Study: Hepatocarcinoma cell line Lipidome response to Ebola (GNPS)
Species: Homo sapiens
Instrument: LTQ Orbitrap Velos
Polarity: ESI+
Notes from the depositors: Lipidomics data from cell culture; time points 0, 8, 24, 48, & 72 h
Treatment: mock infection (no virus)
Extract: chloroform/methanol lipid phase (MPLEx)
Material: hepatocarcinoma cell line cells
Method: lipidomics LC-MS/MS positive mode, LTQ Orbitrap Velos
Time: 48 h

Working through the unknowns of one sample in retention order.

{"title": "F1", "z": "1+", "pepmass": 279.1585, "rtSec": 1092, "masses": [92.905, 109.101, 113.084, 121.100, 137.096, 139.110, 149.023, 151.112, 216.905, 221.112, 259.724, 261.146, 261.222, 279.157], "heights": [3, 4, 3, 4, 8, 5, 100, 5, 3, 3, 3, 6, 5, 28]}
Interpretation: Ion C16H23O4+, likely [M+H]+ of C16H22O4; structure open. This scan alone may not settle the call.
Ranked candidates for C16H22O4 [M+H]+: 0.12 Dibutyl phthalate, CCCCOC(=O)c1ccccc1C(=O)OCCCC; 0.05 Diisobutyl phthalate, CC(C)COC(=O)c1ccccc1C(=O)OCC(C)C; 0.04 Octyl hydrogen phthalate, CCCCCCCCOC(=O)c1ccccc1C(=O)O; 0.79 none of these
Annotated peaks: 279.157 C16H23O4+ precursor; 151.112 C10H15O+; 149.023 C8H5O3+; 137.096 C9H13O+

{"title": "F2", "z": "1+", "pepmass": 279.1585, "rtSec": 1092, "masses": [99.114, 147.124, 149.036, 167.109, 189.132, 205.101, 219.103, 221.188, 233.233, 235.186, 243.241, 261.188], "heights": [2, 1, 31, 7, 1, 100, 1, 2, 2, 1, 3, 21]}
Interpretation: Ion formula C16H23O4+; adduct and structure open. This scan alone may not settle the call.

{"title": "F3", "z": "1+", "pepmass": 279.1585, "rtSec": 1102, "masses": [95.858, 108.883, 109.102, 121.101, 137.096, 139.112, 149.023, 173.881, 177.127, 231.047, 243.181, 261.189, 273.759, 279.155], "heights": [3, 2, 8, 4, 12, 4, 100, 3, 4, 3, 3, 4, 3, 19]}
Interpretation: Ion C16H23O4+, likely [M+H]+ of C16H22O4; structure open. Class: Benzene and substituted derivatives.
Ranked candidates for C16H22O4 [M+H]+: 0.30 Dibutyl phthalate, CCCCOC(=O)c1ccccc1C(=O)OCCCC; 0.07 Diisobutyl phthalate, CC(C)COC(=O)c1ccccc1C(=O)OCC(C)C; 0.05 MEHP, CCCCC(CC)COC(=O)c1ccccc1C(=O)O; 0.58 none of these
Annotated peaks: 149.023 C8H5O3+; 137.096 C9H13O+; 109.102 C8H13+

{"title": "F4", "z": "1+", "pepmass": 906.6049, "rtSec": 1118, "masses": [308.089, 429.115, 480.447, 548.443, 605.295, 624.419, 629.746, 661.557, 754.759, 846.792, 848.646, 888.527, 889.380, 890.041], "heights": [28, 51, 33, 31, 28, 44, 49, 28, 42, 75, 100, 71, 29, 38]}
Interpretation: Tentative composition C47H89NO13P+.

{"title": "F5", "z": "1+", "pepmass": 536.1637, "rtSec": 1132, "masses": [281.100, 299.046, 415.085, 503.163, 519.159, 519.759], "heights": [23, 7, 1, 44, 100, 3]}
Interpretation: Likely siloxane background ion. This scan alone may not settle the call.

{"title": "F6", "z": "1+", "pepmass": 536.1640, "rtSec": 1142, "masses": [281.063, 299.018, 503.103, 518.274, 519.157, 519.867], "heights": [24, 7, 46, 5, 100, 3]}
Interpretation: Likely siloxane background ion. This scan alone may not settle the call.

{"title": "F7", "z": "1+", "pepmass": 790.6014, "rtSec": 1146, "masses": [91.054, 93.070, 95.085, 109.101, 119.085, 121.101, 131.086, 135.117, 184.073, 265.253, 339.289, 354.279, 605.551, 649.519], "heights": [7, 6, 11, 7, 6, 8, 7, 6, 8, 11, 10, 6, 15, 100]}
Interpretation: By mass alone: 135.117 C10H15+, 131.086 C10H11+, 121.101 C9H13+, 119.085 C9H11+, 109.101 C8H13+, 95.085 C7H11+, 93.070 C7H9+, 91.054 C7H7+.

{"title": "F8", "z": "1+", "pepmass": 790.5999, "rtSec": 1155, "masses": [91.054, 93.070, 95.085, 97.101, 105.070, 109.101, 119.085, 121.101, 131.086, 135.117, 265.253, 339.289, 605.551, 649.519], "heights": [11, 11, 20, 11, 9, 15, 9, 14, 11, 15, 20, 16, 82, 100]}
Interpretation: By mass alone: 135.117 C10H15+, 131.086 C10H11+, 121.101 C9H13+, 119.085 C9H11+, 109.101 C8H13+, 105.070 C8H9+, 97.101 C7H13+, 95.085 C7H11+, 93.070 C7H9+, 91.054 C7H7+.

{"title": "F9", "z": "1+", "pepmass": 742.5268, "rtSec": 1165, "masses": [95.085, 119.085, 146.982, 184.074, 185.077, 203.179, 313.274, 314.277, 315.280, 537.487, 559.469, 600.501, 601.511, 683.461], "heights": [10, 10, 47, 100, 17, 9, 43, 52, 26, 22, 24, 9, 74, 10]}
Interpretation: Tentative composition C41H75NO8P+. Class: Glycerophospholipids. What was isolated is the M+2 isotope of that ion.

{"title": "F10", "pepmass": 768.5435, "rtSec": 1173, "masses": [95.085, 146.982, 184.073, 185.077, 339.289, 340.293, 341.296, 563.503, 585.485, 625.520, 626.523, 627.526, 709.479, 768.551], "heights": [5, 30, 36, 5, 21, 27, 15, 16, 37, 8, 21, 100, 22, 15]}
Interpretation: Tentative composition C43H77NO8P+. Class: Glycerophospholipids. What was isolated is the M+2 isotope of that ion.

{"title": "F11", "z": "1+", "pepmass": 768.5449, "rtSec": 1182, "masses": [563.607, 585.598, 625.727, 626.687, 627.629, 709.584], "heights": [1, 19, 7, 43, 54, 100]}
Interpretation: Tentative composition C43H77NO8P+. What was isolated is the M+2 isotope of that ion.

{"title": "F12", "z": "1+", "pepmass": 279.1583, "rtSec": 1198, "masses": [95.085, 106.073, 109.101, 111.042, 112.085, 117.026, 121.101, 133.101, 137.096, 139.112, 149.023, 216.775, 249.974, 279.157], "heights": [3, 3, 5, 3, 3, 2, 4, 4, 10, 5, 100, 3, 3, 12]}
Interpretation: Tentatively Dibutyl phthalate, CCCCOC(=O)c1ccccc1C(=O)OCCCC or a related isomer (C16H22O4, [M+H]+).
Ranked candidates for C16H22O4 [M+H]+: 0.50 Dibutyl phthalate, CCCCOC(=O)c1ccccc1C(=O)OCCCC; 0.07 Diisobutyl phthalate, CC(C)COC(=O)c1ccccc1C(=O)OCC(C)C; 0.05 MEHP, CCCCC(CC)COC(=O)c1ccccc1C(=O)O; 0.38 none of these
Annotated peaks: 279.157 C16H23O4+ precursor; 149.023 C8H5O3+; 139.112 C9H15O+; 137.096 C9H13O+; 109.101 C8H13+

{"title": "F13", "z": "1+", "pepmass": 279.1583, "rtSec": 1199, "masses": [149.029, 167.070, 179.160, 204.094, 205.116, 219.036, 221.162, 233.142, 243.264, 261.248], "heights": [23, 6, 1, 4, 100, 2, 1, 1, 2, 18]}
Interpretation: Tentative composition C16H23O4+. Some main peaks are unassigned, so the spectrum may be mixed.

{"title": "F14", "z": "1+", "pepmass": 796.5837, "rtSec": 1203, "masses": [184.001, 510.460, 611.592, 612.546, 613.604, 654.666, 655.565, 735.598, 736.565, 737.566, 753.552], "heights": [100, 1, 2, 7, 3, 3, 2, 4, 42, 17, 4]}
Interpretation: Tentative composition C45H83NO8P+.
Annotated peaks: 736.565 C43H79NO6P+ (C2H4O2 lost); 612.546 C37H75NO3P+; 184.001 C3H7NO6P+

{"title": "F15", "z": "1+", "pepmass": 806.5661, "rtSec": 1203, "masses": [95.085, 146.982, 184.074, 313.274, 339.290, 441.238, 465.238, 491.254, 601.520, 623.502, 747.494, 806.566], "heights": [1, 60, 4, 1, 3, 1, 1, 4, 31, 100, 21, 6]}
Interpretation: Tentative composition C44H82NNaO8P+. Class: Glycerophospholipids. This scan alone may not settle the call.
Annotated peaks: 806.566 C44H82NNaO8P+ precursor; 747.494 C41H73NaO8P+ (C3H9N lost); 601.520 C39H69O4+; 146.982 C2H5NaO4P+

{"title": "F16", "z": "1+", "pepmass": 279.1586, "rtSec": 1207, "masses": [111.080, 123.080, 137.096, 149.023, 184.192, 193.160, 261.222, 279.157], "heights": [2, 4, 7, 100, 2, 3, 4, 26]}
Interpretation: Tentatively Dibutyl phthalate, CCCCOC(=O)c1ccccc1C(=O)OCCCC or a related isomer (C16H22O4, [M+H]+). Class: Benzene and substituted derivatives.
Ranked candidates for C16H22O4 [M+H]+: 0.51 Dibutyl phthalate, CCCCOC(=O)c1ccccc1C(=O)OCCCC; 0.07 Diisobutyl phthalate, CC(C)COC(=O)c1ccccc1C(=O)OCC(C)C; 0.05 MEHP, CCCCC(CC)COC(=O)c1ccccc1C(=O)O; 0.37 none of these
Annotated peaks: 279.157 C16H23O4+ precursor; 149.023 C8H5O3+; 137.096 C9H13O+; 123.080 C8H11O+

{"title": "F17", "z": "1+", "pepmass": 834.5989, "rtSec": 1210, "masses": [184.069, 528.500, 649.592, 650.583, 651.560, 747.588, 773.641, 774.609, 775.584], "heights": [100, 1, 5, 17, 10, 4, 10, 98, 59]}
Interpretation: Tentative composition C48H85NO8P+.

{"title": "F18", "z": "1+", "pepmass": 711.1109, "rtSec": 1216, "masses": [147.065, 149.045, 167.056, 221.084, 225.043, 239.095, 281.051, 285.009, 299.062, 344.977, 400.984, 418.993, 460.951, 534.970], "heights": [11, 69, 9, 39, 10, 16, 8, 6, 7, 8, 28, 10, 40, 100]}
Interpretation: Likely siloxane background ion.

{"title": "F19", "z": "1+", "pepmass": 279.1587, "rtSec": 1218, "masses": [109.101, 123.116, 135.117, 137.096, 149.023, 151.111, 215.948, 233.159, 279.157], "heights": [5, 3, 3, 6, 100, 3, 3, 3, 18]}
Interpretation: Tentatively Dibutyl phthalate, CCCCOC(=O)c1ccccc1C(=O)OCCCC or a related isomer (C16H22O4, [M+H]+).
Ranked candidates for C16H22O4 [M+H]+: 0.51 Dibutyl phthalate, CCCCOC(=O)c1ccccc1C(=O)OCCCC; 0.07 Diisobutyl phthalate, CC(C)COC(=O)c1ccccc1C(=O)OCC(C)C; 0.05 MEHP, CCCCC(CC)COC(=O)c1ccccc1C(=O)O; 0.37 none of these
Annotated peaks: 279.157 C16H23O4+ precursor; 149.023 C8H5O3+; 137.096 C9H13O+; 109.101 C8H13+

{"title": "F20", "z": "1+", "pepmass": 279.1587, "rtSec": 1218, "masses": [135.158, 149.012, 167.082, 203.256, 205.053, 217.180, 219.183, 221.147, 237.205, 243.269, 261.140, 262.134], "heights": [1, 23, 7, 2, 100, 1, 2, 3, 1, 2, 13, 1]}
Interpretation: Ion formula C16H23O4+; adduct and structure open. This scan alone may not settle the call. Some main peaks are unassigned, so the spectrum may be mixed.

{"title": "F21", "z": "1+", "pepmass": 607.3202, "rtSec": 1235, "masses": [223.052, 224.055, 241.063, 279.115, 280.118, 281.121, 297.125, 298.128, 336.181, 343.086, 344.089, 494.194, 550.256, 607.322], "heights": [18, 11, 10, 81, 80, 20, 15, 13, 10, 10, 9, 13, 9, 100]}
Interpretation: Tentative composition C33H51O6P2+. What was isolated is the M+2 isotope of that ion.

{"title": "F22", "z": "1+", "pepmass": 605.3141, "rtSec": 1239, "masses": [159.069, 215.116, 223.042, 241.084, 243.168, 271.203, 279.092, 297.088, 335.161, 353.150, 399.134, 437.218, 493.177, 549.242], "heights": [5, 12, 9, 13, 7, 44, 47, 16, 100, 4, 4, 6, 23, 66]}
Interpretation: Ion formula C33H51O6P2+; adduct and structure open. This scan alone may not settle the call.

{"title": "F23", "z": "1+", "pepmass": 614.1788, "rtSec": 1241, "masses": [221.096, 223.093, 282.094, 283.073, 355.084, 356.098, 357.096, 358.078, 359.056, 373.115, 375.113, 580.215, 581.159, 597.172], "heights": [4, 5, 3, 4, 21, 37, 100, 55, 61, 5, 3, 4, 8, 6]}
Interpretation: Candidate ion formulas, none certain: C29H32N3O10S+ (score 0.13, explains 88%).

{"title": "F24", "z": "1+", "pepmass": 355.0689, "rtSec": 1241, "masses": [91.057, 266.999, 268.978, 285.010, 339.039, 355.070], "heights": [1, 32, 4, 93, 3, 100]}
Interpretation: Likely siloxane background ion.

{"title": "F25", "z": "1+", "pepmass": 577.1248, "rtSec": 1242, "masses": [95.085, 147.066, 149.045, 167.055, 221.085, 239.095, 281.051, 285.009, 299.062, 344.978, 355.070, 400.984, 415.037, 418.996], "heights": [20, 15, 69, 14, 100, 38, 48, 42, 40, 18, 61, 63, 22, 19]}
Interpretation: By mass alone: 95.085 C7H11+.

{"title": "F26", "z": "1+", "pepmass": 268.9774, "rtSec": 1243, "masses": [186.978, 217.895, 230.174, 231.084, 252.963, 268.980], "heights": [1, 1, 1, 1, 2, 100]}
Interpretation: Likely inorganic or metal-containing ion.

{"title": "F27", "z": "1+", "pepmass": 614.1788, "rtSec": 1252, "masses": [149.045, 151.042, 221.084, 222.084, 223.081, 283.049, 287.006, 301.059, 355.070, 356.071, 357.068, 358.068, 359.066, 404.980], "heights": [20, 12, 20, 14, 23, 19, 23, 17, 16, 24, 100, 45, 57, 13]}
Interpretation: By mass alone: 149.045 C5H9O5+. Candidate ion formulas, none certain: C29H32N3O10S+ (score 0.14, explains 96%).

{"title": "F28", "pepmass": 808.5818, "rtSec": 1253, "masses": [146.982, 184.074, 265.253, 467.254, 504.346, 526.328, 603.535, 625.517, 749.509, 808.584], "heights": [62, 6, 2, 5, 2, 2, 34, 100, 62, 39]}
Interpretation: Tentative composition C44H84NNaO8P+.
Annotated peaks: 808.584 C44H84NNaO8P+ precursor; 749.509 C41H75NaO8P+ (C3H9N lost); 603.535 C39H71O4+; 467.254 C23H41NaO6P+; 146.982 C2H5NaO4P+

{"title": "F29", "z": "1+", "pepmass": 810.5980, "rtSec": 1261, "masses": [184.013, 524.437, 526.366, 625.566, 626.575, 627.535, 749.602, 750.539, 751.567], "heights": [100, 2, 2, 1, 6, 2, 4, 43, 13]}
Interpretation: Tentative composition C46H85NO8P+. This scan alone may not settle the call.
